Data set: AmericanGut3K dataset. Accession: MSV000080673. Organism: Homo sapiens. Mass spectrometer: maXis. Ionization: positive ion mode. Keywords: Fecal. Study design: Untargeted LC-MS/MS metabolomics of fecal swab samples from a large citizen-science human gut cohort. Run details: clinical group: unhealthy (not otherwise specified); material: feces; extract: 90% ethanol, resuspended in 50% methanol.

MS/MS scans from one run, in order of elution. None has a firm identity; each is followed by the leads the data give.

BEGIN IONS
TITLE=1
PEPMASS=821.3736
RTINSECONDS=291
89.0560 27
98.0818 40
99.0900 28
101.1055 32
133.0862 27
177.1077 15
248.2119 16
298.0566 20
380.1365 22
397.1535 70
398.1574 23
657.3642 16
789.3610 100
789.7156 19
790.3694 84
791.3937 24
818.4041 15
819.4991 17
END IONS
Not annotated.

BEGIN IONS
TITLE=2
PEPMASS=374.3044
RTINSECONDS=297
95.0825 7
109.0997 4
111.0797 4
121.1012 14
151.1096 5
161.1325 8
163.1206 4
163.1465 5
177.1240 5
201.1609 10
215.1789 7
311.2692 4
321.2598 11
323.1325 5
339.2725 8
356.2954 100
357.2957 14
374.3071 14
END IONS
Best ion formula, uncertain: C24H40NO2+.

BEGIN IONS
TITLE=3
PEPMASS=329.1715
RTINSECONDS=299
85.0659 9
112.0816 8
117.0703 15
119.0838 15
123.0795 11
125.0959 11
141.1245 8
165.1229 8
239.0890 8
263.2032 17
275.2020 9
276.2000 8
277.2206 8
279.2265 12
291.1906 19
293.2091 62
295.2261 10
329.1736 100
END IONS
By mass alone: 125.0959 C8H13O+, 117.0703 C9H9+.

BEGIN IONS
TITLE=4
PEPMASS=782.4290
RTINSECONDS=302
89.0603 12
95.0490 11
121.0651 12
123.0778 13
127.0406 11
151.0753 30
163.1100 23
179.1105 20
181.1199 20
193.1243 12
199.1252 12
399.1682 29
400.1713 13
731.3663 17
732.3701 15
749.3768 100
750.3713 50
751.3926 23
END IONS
By mass alone: 151.0753 C9H11O2+, 121.0651 C8H9O+, 95.0490 C6H7O+, 89.0603 C4H9O2+.

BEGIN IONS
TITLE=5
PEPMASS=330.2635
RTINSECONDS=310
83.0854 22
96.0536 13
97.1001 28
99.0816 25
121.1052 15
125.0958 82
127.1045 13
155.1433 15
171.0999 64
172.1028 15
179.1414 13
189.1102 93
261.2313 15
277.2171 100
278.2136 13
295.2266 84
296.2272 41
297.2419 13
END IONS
Composition C18H36NO4+; not identified further.
Fragment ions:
  83.0854 = C6H11+
  97.1001 = C7H13+
  125.0958 = C8H13O+
  155.1433 = C10H19O+
  171.0999 = C9H15O3+
  179.1414 = C12H19O+
  189.1102 = C9H17O4+
  295.2266 = C18H31O3+ (loss of H2O + NH3)

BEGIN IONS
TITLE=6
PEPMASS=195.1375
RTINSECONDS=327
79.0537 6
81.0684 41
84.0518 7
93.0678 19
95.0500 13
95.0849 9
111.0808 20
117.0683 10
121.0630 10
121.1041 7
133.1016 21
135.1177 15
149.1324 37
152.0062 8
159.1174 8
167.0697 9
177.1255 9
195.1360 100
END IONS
Composition C12H19O2+; not identified further.

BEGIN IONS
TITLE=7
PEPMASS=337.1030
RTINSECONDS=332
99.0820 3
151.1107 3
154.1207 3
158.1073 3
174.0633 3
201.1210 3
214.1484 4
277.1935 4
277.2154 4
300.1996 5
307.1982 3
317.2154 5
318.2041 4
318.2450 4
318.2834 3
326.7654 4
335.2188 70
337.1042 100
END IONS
Best ion formula, uncertain: C18H18NaO5+. This ion alone may not settle the call.

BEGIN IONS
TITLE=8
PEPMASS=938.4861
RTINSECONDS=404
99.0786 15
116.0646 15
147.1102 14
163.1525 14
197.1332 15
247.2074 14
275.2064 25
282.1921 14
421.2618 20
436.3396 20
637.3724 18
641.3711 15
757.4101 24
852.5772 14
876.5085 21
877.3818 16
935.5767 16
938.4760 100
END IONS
Best ion formula, uncertain: C46H74NaO18+. The selected precursor is its M+1 isotope peak.
